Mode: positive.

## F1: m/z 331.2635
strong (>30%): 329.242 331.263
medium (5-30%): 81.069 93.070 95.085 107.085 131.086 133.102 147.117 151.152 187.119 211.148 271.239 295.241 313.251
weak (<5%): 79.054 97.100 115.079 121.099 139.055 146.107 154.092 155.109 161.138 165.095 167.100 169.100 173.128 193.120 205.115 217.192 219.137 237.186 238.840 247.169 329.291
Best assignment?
The ion is C22H35O2+. RT 9.9 min.

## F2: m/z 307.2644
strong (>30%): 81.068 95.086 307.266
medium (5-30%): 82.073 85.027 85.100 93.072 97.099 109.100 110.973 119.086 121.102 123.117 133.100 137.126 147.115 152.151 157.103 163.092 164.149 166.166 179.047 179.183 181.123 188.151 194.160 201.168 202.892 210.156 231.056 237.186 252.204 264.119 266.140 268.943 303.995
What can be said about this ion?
Fragments with one fitting formula: 123.117 C9H15+, 95.086 C7H11+. No confident formula. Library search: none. RT 9.8 min.

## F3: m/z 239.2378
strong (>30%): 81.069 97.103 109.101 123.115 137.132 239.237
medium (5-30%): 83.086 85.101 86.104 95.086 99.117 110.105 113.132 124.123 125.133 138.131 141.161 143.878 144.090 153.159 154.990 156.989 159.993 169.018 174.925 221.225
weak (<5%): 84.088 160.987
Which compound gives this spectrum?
Tentative composition C16H31O+. RT 10.0 min.
Fragment ions: 239.237 = C16H31O+ precursor | 137.132 = C10H17+ (loss of C6H14O) | 113.132 = C8H17+ (loss of C8H14O) | 109.101 = C8H13+ (loss of C8H18O) | 99.117 = C7H15+ (loss of C9H16O) | 95.086 = C7H11+ (loss of C9H20O) | 85.101 = C6H13+ (loss of C10H18O) | 83.086 = C6H11+ (loss of C10H20O) | 81.069 = C6H9+ (loss of C10H22O)
Candidates for C16H32O2 [M+H-H2O]+, with the chance of each: Palmitic acid, CCCCCCCCCCCCCCCC(=O)O, p=0.21 | none of these, p=0.79

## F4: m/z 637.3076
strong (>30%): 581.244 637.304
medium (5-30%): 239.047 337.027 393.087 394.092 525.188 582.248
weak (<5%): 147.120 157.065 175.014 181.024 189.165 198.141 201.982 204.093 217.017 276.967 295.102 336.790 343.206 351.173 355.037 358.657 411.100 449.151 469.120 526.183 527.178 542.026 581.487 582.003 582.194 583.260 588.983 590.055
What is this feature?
Tentative composition C33H51O8P2+. RT 9.9 min.
Fragment ions: 637.304 = C33H51O8P2+ precursor | 581.244 = C29H43O8P2+ (loss of C4H8) | 393.087 = C15H23O8P2+ | 337.027 = C18H10O5P+ | 239.047 = C11H12O4P+
Candidates for C33H50O8P2 [M+H]+, with the chance of each: CC(C)(C)c1ccc(OP2(=O)OCC3(CO2)COP(=O)(Oc2ccc(C(C)(C)C)cc2C(C)(C)C)OC3)c(C(C)(C)C)c1, p=0.28 | none of these, p=0.72

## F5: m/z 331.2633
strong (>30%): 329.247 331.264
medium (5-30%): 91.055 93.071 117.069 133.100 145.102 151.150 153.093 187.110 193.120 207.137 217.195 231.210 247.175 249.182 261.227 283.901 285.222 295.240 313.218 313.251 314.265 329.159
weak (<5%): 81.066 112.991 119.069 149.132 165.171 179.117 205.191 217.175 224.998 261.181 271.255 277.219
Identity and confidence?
The ion is C22H35O2+. RT 9.9 min.

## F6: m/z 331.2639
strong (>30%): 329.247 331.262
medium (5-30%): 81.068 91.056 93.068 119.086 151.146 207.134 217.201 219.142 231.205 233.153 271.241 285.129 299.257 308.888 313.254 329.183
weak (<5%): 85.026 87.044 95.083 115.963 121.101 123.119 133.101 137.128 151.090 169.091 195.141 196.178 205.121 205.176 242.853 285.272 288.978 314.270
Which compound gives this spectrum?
The ion is C22H35O2+. RT 9.9 min.

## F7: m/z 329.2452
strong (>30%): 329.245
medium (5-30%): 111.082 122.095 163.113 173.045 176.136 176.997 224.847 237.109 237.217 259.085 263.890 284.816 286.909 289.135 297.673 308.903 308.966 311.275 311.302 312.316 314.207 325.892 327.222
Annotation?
The ion is C20H34NaO2+. This ion alone may not settle the call. Some main peaks are unassigned, so the spectrum may be mixed. RT 10.1 min.

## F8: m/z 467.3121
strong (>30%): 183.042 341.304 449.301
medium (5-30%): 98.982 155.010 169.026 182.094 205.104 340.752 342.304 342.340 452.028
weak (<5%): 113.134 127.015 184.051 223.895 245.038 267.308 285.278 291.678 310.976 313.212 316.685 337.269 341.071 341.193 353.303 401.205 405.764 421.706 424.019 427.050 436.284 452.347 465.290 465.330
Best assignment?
Ion C23H48O7P+, likely [M+H]+ of C23H47O7P; structure open. RT 10.1 min.

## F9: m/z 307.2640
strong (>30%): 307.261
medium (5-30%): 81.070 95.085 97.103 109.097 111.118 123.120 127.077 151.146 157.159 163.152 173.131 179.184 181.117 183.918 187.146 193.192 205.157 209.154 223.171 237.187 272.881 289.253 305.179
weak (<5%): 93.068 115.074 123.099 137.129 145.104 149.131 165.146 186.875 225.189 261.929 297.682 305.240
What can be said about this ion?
The ion is C20H35O2+. RT 9.8 min.

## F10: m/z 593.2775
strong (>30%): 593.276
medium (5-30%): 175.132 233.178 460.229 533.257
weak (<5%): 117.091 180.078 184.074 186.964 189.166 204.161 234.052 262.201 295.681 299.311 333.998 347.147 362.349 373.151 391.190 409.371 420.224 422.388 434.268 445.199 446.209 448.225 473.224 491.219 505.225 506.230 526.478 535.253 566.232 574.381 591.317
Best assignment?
Precursor loses C2H4O2 to 533.257. Fragments with one fitting formula: 117.091 C6H13O2+. No confident formula. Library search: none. RT 9.9 min.

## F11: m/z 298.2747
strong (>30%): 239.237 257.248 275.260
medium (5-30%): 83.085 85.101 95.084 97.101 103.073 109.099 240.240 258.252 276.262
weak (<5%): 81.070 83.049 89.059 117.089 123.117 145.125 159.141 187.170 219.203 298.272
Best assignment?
The ion is C18H36NO2+. RT 10.0 min.

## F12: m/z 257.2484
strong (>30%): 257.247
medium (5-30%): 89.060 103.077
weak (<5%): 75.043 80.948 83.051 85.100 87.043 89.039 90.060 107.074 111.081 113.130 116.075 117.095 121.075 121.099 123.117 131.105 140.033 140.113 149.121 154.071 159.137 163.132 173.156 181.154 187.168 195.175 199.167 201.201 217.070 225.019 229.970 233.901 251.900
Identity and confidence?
The ion is C16H33O2+. A better scan would help confirm this. RT 10.0 min.

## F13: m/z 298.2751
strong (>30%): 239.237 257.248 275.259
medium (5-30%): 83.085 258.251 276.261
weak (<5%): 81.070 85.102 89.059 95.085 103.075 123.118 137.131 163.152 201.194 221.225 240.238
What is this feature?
Tentative composition C18H36NO2+. A better scan would help confirm this. RT 10.0 min.
Fragment ions: 257.248 = C16H33O2+ (loss of C2H3N) | 239.237 = C16H31O+ (loss of C2H5NO) | 95.085 = C7H11+ | 83.085 = C6H11+

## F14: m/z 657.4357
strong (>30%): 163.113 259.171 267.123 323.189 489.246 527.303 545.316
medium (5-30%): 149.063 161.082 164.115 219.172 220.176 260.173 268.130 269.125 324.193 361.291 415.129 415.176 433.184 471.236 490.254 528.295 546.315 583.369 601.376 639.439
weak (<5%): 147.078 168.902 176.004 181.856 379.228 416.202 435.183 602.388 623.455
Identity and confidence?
The ion is C39H61O8+. A better scan would help confirm this. RT 9.7 min.

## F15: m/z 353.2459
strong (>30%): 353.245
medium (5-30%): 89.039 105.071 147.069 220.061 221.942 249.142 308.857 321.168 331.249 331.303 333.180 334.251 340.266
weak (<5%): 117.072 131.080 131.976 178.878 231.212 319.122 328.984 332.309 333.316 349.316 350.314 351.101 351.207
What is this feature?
Tentative composition C22H34NaO2+. This ion alone may not settle the call. RT 9.9 min.

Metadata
Sample origin: Mus musculus
Mass spectrometer: Bruker impact HD (Q-TOF)
Preparation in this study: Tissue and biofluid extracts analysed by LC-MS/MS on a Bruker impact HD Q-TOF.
Material: maternal small intestine
Treatment: saline (vehicle control)
Time: embryonic day 17.5
Title: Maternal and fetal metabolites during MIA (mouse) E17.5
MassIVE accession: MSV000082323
